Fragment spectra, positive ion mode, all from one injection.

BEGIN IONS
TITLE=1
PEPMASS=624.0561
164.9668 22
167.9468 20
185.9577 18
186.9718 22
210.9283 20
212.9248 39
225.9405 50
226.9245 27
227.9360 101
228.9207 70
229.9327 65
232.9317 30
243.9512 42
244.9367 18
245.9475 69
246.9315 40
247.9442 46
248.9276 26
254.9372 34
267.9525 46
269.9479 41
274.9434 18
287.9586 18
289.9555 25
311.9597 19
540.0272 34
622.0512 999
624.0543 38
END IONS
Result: Likely inorganic or metal-containing ion. Estimated probability 0.80. tR 1671 s.

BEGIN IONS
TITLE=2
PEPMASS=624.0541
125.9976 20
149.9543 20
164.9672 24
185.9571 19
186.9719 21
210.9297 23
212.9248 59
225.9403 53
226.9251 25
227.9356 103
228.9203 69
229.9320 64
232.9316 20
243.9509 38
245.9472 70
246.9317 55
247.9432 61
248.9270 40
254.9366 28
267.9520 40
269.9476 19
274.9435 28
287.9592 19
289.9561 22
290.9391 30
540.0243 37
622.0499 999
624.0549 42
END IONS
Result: Likely inorganic or metal-containing ion. Estimated probability 0.80. tR 1715 s.

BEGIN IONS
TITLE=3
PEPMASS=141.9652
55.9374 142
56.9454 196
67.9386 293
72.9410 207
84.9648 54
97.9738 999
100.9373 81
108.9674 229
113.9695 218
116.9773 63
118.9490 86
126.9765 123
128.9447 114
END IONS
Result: Likely inorganic or metal-containing ion. Estimated probability 0.65. tR 1647 s.

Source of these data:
Sample origin: Pseudo-nitzschia multistriata
MS platform: Bruker Daltonics maXis series
Run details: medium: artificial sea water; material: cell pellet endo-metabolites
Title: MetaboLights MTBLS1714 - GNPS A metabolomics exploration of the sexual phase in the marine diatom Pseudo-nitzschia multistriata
